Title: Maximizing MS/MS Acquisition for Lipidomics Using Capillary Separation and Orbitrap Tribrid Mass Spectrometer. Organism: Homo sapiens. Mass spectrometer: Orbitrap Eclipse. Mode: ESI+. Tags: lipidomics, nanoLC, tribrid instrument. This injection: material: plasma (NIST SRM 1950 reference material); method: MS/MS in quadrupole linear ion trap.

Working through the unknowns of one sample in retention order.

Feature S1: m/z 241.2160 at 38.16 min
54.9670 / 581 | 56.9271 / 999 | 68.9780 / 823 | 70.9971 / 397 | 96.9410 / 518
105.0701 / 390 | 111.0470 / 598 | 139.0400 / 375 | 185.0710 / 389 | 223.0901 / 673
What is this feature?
Tentative composition C15H29O2+. Much of the strong signal is not assigned to this ion.

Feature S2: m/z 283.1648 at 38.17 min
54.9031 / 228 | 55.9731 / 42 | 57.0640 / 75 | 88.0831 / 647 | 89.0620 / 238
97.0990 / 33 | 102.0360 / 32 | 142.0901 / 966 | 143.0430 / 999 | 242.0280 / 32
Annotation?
Tentative composition C14H23N2O4+. A better scan would help confirm this. Much of the strong signal is not assigned to this ion.

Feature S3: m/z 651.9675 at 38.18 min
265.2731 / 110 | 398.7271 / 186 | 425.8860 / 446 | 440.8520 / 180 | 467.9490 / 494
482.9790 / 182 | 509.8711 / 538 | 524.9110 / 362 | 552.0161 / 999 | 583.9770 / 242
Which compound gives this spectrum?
Reads as inorganic or metal-containing ion.
